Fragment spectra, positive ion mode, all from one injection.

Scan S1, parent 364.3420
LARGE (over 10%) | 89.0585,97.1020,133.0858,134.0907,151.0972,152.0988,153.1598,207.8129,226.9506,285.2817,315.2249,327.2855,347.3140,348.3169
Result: Tentative composition C20H46NO4+. (p = 0.57). Elutes at 7.7 min.
Candidates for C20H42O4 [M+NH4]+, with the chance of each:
  2-[2-(2-tetradecoxyethoxy)ethoxy]ethanol, CCCCCCCCCCCCCCOCCOCCOCCO (29%)
  something else (71%)
Peak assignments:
  97.1020 = C7H13+
  151.0972 = C6H15O4+
  347.3140 = C20H43O4+

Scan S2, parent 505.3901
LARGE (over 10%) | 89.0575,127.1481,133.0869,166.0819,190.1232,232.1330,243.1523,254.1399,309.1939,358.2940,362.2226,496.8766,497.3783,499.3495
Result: Small ions: 127.1481 C9H19+. Elutes at 8.7 min.

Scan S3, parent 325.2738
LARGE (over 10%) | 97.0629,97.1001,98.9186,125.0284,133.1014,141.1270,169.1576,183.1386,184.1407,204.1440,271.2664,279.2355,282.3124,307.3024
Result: Tentative composition C20H37O3+. A better scan would help confirm this. Some main peaks are unassigned, so the spectrum may be mixed. Elutes at 7.8 min.

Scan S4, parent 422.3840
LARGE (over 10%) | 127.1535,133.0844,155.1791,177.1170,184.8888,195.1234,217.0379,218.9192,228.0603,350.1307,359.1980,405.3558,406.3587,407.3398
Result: Tentative composition C23H52NO5+. A better scan would help confirm this. Some main peaks are unassigned, so the spectrum may be mixed. Elutes at 8.0 min.

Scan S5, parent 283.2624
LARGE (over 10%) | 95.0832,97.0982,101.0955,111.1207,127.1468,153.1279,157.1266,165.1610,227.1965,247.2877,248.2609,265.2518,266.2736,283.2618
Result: Tentative composition C18H35O2+. Some main peaks are unassigned, so the spectrum may be mixed. Elutes at 8.0 min.

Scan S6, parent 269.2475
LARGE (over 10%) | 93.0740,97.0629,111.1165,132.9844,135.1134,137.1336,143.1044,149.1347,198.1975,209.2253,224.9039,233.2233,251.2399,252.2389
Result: Likely formula C17H32O2 ([M+H]+, ion C17H33O2+). Some main peaks are unassigned, so the spectrum may be mixed. Elutes at 7.8 min.

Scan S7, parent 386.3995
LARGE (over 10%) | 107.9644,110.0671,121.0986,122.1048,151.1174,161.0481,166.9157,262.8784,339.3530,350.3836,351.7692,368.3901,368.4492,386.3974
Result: Tentative composition C24H52NO2+. Some main peaks are unassigned, so the spectrum may be mixed. Elutes at 7.8 min.

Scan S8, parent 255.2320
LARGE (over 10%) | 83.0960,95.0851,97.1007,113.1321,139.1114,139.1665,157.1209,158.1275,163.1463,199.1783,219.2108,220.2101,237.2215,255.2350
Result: Precursor loses H2O to 237.2215, 2 H2O to 219.2108. Candidate ion formulas, none certain: C16H31O2+ (score 0.83, explains 50%). If C16H31O2+: assigned ions: 237.2215 C16H29O+, 219.2108 C16H27+, 157.1209 C9H17O2+, 139.1114 C9H15O+, 113.1321 C8H17+, 97.1007 C7H13+, 95.0851 C7H11+. Elutes at 7.4 min.

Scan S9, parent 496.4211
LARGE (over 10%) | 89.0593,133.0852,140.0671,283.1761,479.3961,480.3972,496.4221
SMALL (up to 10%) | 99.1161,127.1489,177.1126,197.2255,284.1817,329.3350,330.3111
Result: Tentatively 3,6,9,12,15,18-Hexaoxadotriacontan-1-ol, CCCCCCCCCCCCCCOCCOCCOCCOCCOCCOCCO or a related isomer (C26H54O7, [M+NH4]+). Likely class: Organooxygen compounds. (p = 0.63). Elutes at 7.6 min.
Candidates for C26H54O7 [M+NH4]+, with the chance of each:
  3,6,9,12,15,18-Hexaoxadotriacontan-1-ol, CCCCCCCCCCCCCCOCCOCCOCCOCCOCCOCCO (63%)
  something else (37%)
Peak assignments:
  99.1161 = C7H15+
  127.1489 = C9H19+
  197.2255 = C14H29+
  283.1761 = C12H27O7+
  479.3961 = C26H55O7+
  496.4221 = precursor

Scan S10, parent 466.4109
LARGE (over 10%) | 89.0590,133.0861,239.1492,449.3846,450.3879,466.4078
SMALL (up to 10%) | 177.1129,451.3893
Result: Tentatively CCCCCCCCCCCCCCCOCCOCCOCCOCCOCCO or a related isomer (C25H52O6, [M+NH4]+). Likely class: Organooxygen compounds. (p = 0.56). Elutes at 8.0 min.
Candidates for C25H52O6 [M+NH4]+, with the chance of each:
  CCCCCCCCCCCCCCCOCCOCCOCCOCCOCCO (56%)
  something else (44%)
Peak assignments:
  239.1492 = C10H23O6+
  449.3846 = C25H53O6+
  466.4078 = precursor

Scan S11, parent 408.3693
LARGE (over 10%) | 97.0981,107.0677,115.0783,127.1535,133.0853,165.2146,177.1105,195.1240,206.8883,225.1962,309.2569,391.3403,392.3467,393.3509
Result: Tentative composition C22H50NO5+. A better scan would help confirm this. Elutes at 7.6 min.

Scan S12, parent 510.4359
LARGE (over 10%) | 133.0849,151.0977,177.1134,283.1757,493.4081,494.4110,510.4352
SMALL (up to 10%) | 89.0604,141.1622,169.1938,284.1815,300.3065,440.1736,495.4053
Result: Tentatively CCCCCCCCCCCCCCCOCCOCCOCCOCCOCCOCCO or a related isomer (C27H56O7, [M+NH4]+). Likely class: Organooxygen compounds. (p = 0.57). Elutes at 7.9 min.
Candidates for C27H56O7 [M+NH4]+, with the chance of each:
  CCCCCCCCCCCCCCCOCCOCCOCCOCCOCCOCCO (57%)
  something else (43%)
Peak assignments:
  141.1622 = C10H21+
  151.0977 = C6H15O4+
  169.1938 = C12H25+
  283.1757 = C12H27O7+
  493.4081 = C27H57O7+
  510.4352 = precursor

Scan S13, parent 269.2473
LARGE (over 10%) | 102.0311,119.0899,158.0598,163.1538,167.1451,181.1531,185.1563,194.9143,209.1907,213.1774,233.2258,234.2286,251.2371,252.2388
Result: Likely formula C17H32O2 ([M+H]+, ion C17H33O2+). Some main peaks are unassigned, so the spectrum may be mixed. Elutes at 7.7 min.

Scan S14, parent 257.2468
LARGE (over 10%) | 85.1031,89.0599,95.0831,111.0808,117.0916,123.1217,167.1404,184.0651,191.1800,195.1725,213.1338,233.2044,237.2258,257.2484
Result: Likely formula C16H32O2 ([M+H]+, ion C16H33O2+). Elutes at 7.9 min.

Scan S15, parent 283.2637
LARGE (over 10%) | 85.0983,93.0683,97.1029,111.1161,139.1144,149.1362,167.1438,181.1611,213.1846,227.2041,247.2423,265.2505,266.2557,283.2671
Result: Precursor loses 2 H2O to 247.2423. Small ions: 111.1161 C8H15+. Elutes at 8.0 min.

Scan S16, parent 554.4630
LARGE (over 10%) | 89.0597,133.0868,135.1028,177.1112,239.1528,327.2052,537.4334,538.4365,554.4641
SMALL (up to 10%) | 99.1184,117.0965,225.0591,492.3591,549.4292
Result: Tentative composition C29H64NO8+. This ion alone may not settle the call. (p = 0.60). Elutes at 7.9 min.
Peak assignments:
  135.1028 = C6H15O3+
  537.4334 = C29H61O8+
  554.4641 = precursor

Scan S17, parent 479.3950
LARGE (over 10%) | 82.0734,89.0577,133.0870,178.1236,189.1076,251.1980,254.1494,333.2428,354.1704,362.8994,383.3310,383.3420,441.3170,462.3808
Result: Tentative composition C26H55O7+. A better scan would help confirm this. Some main peaks are unassigned, so the spectrum may be mixed. Elutes at 7.6 min.

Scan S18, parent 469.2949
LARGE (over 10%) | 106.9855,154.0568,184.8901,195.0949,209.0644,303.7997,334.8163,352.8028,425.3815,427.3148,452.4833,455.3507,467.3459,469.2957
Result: Tentative composition C27H42NaO5+. This ion alone may not settle the call. Some main peaks are unassigned, so the spectrum may be mixed. Elutes at 8.6 min.

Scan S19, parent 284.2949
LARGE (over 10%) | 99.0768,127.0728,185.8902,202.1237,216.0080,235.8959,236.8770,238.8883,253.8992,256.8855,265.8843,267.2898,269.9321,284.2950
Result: Tentative composition C18H38NO+. A better scan would help confirm this. Some main peaks are unassigned, so the spectrum may be mixed. Elutes at 8.8 min.

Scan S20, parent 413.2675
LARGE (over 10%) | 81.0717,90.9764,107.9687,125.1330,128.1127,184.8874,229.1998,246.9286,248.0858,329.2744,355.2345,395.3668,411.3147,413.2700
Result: Ion formula C24H38NaO4+; adduct and structure open. A better scan would help confirm this. Some main peaks are unassigned, so the spectrum may be mixed. Elutes at 8.7 min.

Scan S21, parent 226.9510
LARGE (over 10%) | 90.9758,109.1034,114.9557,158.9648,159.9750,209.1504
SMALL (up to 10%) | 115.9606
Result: Likely inorganic or metal-containing ion. A better scan would help confirm this. (p = 0.77). Elutes at 8.1 min.

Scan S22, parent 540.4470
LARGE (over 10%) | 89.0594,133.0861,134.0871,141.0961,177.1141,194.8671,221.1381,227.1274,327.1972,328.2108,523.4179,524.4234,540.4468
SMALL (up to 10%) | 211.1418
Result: Tentative composition C28H62NO8+. (p = 0.74). Elutes at 7.5 min.
Peak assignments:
  227.1274 = C12H19O4+
  523.4179 = C28H59O8+
  540.4468 = precursor

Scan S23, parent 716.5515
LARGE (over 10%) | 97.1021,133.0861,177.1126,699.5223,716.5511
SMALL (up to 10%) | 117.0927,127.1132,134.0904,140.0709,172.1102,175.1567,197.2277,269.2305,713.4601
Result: Tentative composition C36H78NO12+. Elutes at 7.5 min.

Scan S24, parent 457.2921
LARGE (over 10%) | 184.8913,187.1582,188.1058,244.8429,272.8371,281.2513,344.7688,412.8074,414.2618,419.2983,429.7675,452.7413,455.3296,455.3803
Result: Tentative composition C26H42NaO5+. This ion alone may not settle the call. Some main peaks are unassigned, so the spectrum may be mixed. Elutes at 8.8 min.

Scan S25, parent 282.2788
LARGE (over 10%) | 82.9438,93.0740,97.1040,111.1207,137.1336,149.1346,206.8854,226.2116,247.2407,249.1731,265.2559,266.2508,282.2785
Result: Tentative composition C18H36NO+. Some main peaks are unassigned, so the spectrum may be mixed. Elutes at 7.5 min.

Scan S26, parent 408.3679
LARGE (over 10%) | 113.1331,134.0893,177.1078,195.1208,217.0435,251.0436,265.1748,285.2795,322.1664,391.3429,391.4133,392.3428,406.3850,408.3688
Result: Likely formula C22H46O5 ([M+NH4]+, ion C22H50NO5+). A better scan would help confirm this. (p = 0.70). Elutes at 7.7 min.
Candidates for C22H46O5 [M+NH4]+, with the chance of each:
  2-[2-[2-(2-tetradecoxyethoxy)ethoxy]ethoxy]ethanol, CCCCCCCCCCCCCCOCCOCCOCCOCCO (24%)
  something else (76%)
Peak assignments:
  113.1331 = C8H17+
  195.1208 = C8H19O5+
  391.3429 = C22H47O5+
  408.3688 = precursor

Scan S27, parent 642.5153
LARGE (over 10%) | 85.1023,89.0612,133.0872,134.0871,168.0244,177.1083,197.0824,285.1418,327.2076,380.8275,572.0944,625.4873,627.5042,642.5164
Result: Tentative composition C33H72NO10+. Elutes at 7.8 min.

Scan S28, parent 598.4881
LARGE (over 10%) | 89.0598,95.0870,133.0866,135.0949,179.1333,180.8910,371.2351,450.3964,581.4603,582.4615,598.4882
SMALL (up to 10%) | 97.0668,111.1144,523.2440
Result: Tentative composition C31H68NO9+. A better scan would help confirm this. Elutes at 7.9 min.

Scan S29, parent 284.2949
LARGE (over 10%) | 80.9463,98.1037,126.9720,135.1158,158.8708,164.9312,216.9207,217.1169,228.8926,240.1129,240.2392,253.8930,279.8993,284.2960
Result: Tentative composition C18H38NO+. Some main peaks are unassigned, so the spectrum may be mixed. Elutes at 8.8 min.

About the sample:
Species: Homo sapiens
Acquired on: maXis
Sample: clinical group: healthy; material: skin swab, Face; time: week 0.5; treatment: personal products before study; method: C18 positive ESI, maXis Q-TOF
Study: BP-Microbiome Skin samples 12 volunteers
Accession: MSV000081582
